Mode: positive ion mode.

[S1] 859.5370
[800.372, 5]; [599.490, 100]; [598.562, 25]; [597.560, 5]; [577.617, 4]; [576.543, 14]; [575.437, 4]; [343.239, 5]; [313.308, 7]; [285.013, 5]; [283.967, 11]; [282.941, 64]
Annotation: Ion C45H80O13P+, likely [M+H]+ of C45H79O13P; structure open. This scan alone may not settle the call. Retention time: 15.2 min.
Peak assignments: 599.490 C35H67O7+

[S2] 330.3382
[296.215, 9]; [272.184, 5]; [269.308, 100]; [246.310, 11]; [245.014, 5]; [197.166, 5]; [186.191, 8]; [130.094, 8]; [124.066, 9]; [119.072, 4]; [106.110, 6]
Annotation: Composition C20H44NO2+; not identified further. Retention time: 15.2 min.

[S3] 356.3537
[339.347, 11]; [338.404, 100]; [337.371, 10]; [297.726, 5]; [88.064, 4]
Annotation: Composition C22H46NO2+; not identified further. Some main peaks are unassigned, so the spectrum may be mixed. Retention time: 15.2 min.

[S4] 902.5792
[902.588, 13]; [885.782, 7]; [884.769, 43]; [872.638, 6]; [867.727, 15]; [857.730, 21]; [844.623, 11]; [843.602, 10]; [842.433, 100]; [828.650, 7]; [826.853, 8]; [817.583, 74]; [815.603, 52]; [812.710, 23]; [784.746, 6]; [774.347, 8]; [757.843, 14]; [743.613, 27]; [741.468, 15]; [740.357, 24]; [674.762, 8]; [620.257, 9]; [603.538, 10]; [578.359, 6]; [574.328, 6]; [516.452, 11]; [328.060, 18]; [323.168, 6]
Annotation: Tentative composition C47H85NO13P+. This scan alone may not settle the call. Some main peaks are unassigned, so the spectrum may be mixed. Retention time: 15.2 min.

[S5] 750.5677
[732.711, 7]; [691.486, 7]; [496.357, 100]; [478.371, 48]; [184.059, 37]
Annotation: Tentative composition C40H81NO9P+. This scan alone may not settle the call. Retention time: 15.4 min.

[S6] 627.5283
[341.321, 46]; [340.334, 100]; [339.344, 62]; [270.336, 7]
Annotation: Tentative composition C41H69O4+. Retention time: 15.4 min.

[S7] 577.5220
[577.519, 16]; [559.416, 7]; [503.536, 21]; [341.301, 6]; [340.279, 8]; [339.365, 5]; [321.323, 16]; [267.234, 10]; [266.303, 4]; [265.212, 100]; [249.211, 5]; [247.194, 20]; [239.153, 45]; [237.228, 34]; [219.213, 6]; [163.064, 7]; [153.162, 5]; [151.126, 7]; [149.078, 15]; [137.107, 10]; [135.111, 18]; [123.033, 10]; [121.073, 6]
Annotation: Composition C37H69O4+; not identified further. This scan alone may not settle the call. Some main peaks are unassigned, so the spectrum may be mixed. Retention time: 15.5 min.

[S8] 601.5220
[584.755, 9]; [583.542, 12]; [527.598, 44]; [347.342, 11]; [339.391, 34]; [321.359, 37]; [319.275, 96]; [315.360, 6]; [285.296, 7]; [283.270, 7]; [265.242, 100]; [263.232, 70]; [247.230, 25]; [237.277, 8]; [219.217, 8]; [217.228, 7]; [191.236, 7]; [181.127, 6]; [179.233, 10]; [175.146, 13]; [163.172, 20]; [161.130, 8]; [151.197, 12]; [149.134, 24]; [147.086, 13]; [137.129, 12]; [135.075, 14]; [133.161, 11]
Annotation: Tentative composition C39H69O4+. Some main peaks are unassigned, so the spectrum may be mixed. Retention time: 15.6 min.

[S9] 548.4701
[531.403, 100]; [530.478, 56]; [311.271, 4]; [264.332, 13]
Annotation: Tentative composition C34H62NO4+. This scan alone may not settle the call. Some main peaks are unassigned, so the spectrum may be mixed. Retention time: 15.6 min.

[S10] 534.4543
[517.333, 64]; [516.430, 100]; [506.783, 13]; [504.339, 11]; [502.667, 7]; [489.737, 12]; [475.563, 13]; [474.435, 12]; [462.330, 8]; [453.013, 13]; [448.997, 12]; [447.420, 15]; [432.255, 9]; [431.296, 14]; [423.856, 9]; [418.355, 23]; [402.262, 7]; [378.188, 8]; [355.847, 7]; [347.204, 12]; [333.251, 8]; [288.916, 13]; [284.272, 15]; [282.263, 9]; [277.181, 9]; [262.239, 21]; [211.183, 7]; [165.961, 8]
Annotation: Tentative composition C33H60NO4+. Some main peaks are unassigned, so the spectrum may be mixed. Retention time: 15.6 min.

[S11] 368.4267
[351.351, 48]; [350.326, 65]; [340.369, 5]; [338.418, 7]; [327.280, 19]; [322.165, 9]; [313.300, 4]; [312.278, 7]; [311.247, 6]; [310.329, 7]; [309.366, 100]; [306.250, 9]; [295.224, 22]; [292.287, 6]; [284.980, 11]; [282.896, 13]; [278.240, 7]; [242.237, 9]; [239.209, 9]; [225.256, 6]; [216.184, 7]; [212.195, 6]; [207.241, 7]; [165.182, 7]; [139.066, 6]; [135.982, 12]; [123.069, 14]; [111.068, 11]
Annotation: Tentative composition C25H54N+. Some main peaks are unassigned, so the spectrum may be mixed. Retention time: 15.6 min.

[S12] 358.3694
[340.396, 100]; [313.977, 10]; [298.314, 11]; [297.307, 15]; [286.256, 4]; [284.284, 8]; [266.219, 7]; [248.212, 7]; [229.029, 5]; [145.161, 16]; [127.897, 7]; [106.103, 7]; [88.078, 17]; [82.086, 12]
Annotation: Tentative composition C22H48NO2+. Retention time: 15.6 min.

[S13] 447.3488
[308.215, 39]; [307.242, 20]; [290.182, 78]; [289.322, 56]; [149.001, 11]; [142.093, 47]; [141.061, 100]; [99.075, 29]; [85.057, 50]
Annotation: Tentative composition C28H47O4+. This scan alone may not settle the call. Some main peaks are unassigned, so the spectrum may be mixed. Retention time: 15.7 min.

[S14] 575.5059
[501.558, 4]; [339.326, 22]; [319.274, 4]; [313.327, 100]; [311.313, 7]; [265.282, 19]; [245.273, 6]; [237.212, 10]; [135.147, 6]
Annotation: Composition C37H67O4+; not identified further. This scan alone may not settle the call. Some main peaks are unassigned, so the spectrum may be mixed. Retention time: 15.7 min.

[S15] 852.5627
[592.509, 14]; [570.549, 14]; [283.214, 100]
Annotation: Tentative composition C43H83NO13P+. This scan alone may not settle the call. Retention time: 15.8 min.

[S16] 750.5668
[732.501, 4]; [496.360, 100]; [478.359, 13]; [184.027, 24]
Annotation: Tentative composition C40H81NO9P+. This scan alone may not settle the call. Retention time: 15.9 min.

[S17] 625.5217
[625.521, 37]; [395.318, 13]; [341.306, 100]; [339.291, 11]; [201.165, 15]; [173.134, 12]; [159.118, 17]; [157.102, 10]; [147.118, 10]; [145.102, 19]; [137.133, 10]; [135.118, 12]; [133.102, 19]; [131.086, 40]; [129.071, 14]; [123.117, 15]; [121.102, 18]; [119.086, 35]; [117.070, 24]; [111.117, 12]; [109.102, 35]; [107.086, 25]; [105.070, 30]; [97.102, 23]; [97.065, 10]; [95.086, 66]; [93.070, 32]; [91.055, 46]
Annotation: Tentative composition C41H69O4+. Retention time: 15.9 min.
Peak assignments: 91.055 C7H7+; 93.070 C7H9+; 95.086 C7H11+; 97.065 C6H9O+; 97.102 C7H13+; 105.070 C8H9+; 107.086 C8H11+; 109.102 C8H13+; 111.117 C8H15+; 117.070 C9H9+; 119.086 C9H11+; 121.102 C9H13+; 123.117 C9H15+; 129.071 C10H9+; 131.086 C10H11+; 133.102 C10H13+; 135.118 C10H15+; 137.133 C10H17+; 145.102 C11H13+; 147.118 C11H15+; 157.102 C12H13+; 159.118 C12H15+; 173.134 C13H17+; 201.165 C15H21+; 339.291 C21H39O3+; 341.306 C21H41O3+; 395.318 C24H43O4+; 625.521 C41H69O4+ (precursor)

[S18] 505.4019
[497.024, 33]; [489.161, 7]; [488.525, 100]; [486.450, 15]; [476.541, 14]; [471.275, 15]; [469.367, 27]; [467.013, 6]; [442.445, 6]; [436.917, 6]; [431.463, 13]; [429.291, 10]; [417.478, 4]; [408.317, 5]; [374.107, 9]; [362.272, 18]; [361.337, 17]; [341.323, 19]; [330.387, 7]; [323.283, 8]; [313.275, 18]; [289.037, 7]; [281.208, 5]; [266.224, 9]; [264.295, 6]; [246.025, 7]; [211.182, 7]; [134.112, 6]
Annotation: Tentative composition C30H53N2O4+. This scan alone may not settle the call. Some main peaks are unassigned, so the spectrum may be mixed. Retention time: 16.0 min.

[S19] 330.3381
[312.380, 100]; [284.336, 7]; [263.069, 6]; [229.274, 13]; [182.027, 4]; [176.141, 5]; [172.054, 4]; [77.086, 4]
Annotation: Tentative composition C20H44NO2+. Some main peaks are unassigned, so the spectrum may be mixed. Retention time: 16.0 min.

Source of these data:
Sample origin: Homo sapiens
Instrument: LTQ Orbitrap Velos
Time: 48 h
Strain: HEK293T
Material: cells
Treatment: viral protein orf10 plasmid
Dataset: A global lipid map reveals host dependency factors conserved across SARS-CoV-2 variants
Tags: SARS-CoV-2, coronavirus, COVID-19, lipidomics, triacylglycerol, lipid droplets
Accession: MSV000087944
